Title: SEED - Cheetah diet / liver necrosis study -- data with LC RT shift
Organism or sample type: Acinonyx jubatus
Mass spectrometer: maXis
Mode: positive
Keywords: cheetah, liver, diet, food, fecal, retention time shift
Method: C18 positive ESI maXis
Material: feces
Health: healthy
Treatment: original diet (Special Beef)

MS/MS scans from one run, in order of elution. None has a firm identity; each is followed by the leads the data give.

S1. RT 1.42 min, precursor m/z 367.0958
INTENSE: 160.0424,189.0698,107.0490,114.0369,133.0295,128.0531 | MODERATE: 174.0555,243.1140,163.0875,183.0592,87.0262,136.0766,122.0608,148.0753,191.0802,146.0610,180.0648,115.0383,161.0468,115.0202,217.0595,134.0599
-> Likely formula C16H18N2O6S ([M+H]+, ion C16H19N2O6S+). Confidence 0.89.
Annotated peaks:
m/z 87.0262 C4H7S+
m/z 107.0490 C7H7O+
m/z 114.0369 C5H8NS+
m/z 122.0608 C7H8NO+
m/z 128.0531 C6H10NS+
m/z 134.0599 C8H8NO+
m/z 136.0766 C8H10NO+
m/z 146.0610 C9H8NO+
m/z 148.0753 C9H10NO+
m/z 160.0424 C6H10NO2S+
m/z 163.0875 C9H11N2O+
m/z 174.0555 C10H8NO2+
m/z 180.0648 C9H10NO3+
m/z 183.0592 C8H11N2OS+
m/z 243.1140 C14H15N2O2+

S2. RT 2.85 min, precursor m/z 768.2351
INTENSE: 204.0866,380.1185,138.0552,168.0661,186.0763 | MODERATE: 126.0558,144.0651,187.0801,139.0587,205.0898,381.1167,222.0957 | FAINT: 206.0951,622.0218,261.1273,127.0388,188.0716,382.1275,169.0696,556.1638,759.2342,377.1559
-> Likely formula C34H41NO19 ([M+H]+, ion C34H42NO19+). Confidence 0.72.
Annotated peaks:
m/z 126.0558 C6H8NO2+
m/z 138.0552 C7H8NO2+
m/z 144.0651 C6H10NO3+
m/z 168.0661 C8H10NO3+
m/z 186.0763 C8H12NO4+
m/z 204.0866 C8H14NO5+
m/z 380.1185 C14H22NO11+
m/z 381.1167 C18H21O9+

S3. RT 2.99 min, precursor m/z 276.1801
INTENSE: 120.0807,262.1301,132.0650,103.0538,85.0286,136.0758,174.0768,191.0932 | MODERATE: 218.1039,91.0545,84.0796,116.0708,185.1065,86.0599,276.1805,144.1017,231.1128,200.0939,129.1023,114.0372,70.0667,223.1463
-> Best ion formula, uncertain: C13H26NO5+. This scan alone may not settle the call. Confidence 0.72.
Annotated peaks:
m/z 85.0286 C4H5O2+
m/z 86.0599 C4H8NO+
m/z 91.0545 C7H7+
m/z 103.0538 C8H7+
m/z 116.0708 C5H10NO2+
m/z 120.0807 C8H10N+
m/z 132.0650 C5H10NO3+
m/z 136.0758 C8H10NO+
m/z 144.1017 C7H14NO2+
m/z 174.0768 C7H12NO4+
m/z 276.1805 precursor

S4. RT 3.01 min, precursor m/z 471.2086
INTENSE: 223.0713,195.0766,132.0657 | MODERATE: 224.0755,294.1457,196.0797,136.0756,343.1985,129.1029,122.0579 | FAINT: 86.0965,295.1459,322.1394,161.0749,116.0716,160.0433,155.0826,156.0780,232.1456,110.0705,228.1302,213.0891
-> Low-mass fragments fit 136.0756 C8H10NO+, 132.0657 C5H10NO3+, 129.1029 C6H13N2O+.

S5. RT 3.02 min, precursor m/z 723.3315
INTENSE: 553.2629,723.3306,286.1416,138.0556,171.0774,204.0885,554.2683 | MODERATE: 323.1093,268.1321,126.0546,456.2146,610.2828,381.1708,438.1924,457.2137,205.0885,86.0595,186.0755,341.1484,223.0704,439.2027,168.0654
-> Low-mass fragments fit 168.0654 C8H10NO3+, 138.0556 C7H8NO2+, 86.0595 C4H8NO+.

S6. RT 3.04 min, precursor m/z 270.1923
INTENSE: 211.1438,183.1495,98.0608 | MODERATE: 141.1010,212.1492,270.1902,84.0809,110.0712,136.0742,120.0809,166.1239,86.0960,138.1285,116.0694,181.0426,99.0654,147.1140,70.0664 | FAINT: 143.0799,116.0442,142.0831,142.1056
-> [M+H]+ of C12H23N5O2; a weak lead is cyclo(L-Leu-Arg), CC(C)CC1NC(=O)C(CCCNC(=N)N)NC1=O or something close to it. Likely class: Carboxylic acids and derivatives. Confidence 0.51.
Possible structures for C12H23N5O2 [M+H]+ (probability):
cyclo(L-Leu-Arg), CC(C)CC1NC(=O)C(CCCNC(=N)N)NC1=O 44%
CCC(C)C1NC(=O)C(CCCNC(=N)N)NC1=O (in silico) 7%
not listed 49%
Annotated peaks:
m/z 84.0809 C5H10N+
m/z 86.0960 C5H12N+
m/z 98.0608 C5H8NO+
m/z 110.0712 C5H8N3+
m/z 120.0809 C8H10N+
m/z 138.1285 C9H16N+
m/z 183.1495 C10H19N2O+ (loss of C2H5N3O)
m/z 211.1438 C11H19N2O2+ (loss of CH5N3)
m/z 270.1902 precursor

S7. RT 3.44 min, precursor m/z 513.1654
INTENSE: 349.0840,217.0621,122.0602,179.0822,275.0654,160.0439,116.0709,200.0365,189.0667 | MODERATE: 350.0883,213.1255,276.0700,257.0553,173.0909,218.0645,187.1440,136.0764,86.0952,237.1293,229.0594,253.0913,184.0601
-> Low-mass fragments fit 136.0764 C8H10NO+, 122.0602 C7H8NO+, 116.0709 C5H10NO2+.

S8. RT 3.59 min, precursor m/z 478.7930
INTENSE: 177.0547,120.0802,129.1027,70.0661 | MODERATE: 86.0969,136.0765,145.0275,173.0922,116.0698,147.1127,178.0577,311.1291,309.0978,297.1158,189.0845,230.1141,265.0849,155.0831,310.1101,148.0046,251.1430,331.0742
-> Low-mass fragments fit 173.0922 C7H13N2O3+, 147.1127 C6H15N2O2+, 136.0765 C8H10NO+, 129.1027 C6H13N2O+, 120.0802 C8H10N+, 86.0969 C5H12N+.

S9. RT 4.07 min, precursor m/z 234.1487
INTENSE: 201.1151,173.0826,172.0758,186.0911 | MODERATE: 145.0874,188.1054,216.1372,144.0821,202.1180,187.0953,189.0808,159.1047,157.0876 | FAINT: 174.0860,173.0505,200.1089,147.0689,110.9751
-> Best ion formula, uncertain: C14H20NO2+. This spectrum alone may not be enough to confirm it. Confidence 0.69.
Annotated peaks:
m/z 172.0758 C11H10NO+ (loss of C3H10O)
m/z 186.0911 C12H12NO+ (loss of C2H8O)
m/z 201.1151 C13H15NO+•

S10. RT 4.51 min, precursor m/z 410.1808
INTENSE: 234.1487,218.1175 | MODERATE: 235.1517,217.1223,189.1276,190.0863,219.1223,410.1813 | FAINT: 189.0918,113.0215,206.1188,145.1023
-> Best ion formula, uncertain: C20H28NO8+. This scan alone may not settle the call. Confidence 0.72.
Annotated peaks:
m/z 189.1276 C13H17O+
m/z 190.0863 C11H12NO2+
m/z 217.1223 C14H17O2+
m/z 218.1175 C13H16NO2+
m/z 234.1487 C14H20NO2+
m/z 410.1813 precursor

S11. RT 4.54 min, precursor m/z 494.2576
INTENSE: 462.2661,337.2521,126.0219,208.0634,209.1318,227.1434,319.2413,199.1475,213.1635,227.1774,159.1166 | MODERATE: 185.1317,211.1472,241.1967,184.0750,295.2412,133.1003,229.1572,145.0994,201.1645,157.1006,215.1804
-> Low-mass fragments fit 159.1166 C12H15+, 157.1006 C12H13+.

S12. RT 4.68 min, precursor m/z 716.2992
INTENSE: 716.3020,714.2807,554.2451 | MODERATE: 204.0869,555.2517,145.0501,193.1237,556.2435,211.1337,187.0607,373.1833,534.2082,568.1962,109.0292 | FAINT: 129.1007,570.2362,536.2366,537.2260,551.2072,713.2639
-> Losses from the precursor: C6H10O5 to 554.2451, C6H12O6 to 536.2366. Low-mass fragments fit 109.0292 C6H5O2+.

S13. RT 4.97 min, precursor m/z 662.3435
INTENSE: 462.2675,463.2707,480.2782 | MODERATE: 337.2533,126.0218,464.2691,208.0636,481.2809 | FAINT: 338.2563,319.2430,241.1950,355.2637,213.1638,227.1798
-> Ranked ion formulas (unconfirmed): C37H48N3O8+ (95% of fragment height).

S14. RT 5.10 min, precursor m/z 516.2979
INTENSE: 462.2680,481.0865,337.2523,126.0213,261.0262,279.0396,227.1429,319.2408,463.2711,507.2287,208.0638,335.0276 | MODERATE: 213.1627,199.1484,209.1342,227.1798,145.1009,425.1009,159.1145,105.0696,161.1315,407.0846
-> The ion is C26H46NO7S+. Likely class: Steroids and steroid derivatives. Confidence 1.00.
Possible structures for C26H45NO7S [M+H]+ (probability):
taurohyocholic acid, CC(CCC(=O)NCCS(=O)(=O)O)C1CCC2C3C(O)C(O)C4CC(O)CCC4(C)C3CCC12C 9%
CC(CCC(=O)NCCS(=O)(=O)O)C1CCC2C3(O)CCC4CC(O)CCC4(C)C3CC(O)C12C 5%
not listed 86%
Annotated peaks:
m/z 105.0696 C8H9+
m/z 126.0213 C2H8NO3S+
m/z 145.1009 C11H13+
m/z 199.1484 C15H19+
m/z 208.0638 C7H14NO4S+
m/z 227.1429 C16H19O+
m/z 227.1798 C17H23+
m/z 279.0396 C9H13NO7S+•
m/z 319.2408 C24H31+
m/z 337.2523 C24H33O+
m/z 462.2680 C26H40NO4S+ (loss of 3 H2O)

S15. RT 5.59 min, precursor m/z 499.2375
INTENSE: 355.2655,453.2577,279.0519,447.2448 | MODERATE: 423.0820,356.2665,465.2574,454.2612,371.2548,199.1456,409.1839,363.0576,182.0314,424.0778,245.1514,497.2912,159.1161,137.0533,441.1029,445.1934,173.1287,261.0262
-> Low-mass fragments fit 173.1287 C8H17N2O2+.
